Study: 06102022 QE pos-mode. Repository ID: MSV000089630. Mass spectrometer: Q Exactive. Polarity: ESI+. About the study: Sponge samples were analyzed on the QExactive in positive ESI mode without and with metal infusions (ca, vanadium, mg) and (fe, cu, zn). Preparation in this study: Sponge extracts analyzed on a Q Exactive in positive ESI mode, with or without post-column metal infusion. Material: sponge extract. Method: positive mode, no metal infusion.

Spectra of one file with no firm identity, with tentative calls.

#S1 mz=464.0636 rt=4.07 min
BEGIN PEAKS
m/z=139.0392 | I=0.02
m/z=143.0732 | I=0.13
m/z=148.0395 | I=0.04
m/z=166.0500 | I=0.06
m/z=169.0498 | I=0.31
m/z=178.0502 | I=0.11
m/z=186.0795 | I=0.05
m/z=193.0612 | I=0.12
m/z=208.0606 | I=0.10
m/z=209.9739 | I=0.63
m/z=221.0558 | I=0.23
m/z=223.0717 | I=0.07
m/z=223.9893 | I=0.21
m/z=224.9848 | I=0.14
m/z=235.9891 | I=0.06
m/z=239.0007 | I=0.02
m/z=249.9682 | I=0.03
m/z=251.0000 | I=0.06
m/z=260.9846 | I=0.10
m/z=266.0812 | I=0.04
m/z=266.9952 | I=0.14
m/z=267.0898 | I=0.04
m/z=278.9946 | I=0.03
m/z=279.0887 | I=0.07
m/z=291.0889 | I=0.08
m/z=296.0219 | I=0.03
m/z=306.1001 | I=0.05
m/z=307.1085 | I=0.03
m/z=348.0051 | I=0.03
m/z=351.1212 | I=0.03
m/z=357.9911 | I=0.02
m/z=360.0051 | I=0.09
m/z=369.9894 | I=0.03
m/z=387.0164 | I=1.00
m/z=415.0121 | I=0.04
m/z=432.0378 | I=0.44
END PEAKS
Best ion formula, uncertain: C20H21BrN3O5+. The selected precursor is its M+2 isotope peak.

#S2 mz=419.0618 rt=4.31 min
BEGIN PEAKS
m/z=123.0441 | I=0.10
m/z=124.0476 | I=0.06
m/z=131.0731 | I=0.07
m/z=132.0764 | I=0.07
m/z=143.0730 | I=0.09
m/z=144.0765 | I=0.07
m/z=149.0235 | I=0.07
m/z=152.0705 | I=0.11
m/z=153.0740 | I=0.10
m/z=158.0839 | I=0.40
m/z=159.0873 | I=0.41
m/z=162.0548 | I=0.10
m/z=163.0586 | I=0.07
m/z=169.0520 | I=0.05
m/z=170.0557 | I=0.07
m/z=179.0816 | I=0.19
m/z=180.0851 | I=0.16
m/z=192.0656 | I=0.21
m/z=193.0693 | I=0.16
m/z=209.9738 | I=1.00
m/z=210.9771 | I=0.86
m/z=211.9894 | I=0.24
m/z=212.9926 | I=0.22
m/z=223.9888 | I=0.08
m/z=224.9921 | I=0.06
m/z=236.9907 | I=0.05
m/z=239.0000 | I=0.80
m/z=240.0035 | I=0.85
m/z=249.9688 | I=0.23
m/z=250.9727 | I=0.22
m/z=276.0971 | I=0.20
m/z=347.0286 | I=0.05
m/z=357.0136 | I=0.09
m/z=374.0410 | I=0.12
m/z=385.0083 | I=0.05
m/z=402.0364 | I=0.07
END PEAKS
Mass differences fit CH3NO to 374.0410, C6H12O6 to 239.0000. Low-mass fragments fit 170.0557 C6H8N3O3+, 144.0765 C5H10N3O2+.

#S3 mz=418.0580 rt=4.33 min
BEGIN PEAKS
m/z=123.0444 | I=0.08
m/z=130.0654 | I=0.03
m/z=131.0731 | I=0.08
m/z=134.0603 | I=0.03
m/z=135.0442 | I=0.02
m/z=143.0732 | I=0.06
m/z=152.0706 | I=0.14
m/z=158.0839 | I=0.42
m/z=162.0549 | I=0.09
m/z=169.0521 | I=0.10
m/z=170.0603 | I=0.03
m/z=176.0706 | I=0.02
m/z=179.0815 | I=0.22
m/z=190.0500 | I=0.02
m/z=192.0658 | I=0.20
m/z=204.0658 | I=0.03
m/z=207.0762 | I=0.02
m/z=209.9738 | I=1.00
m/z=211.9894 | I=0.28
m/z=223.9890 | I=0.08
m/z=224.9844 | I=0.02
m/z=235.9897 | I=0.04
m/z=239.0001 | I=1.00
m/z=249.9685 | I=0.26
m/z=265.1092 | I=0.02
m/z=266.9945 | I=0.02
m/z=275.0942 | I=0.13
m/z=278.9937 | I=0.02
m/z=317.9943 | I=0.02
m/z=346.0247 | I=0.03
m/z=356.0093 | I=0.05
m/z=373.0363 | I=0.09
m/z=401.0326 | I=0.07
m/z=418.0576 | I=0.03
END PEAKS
Reads as metal adduct ion. Confidence 0.62.
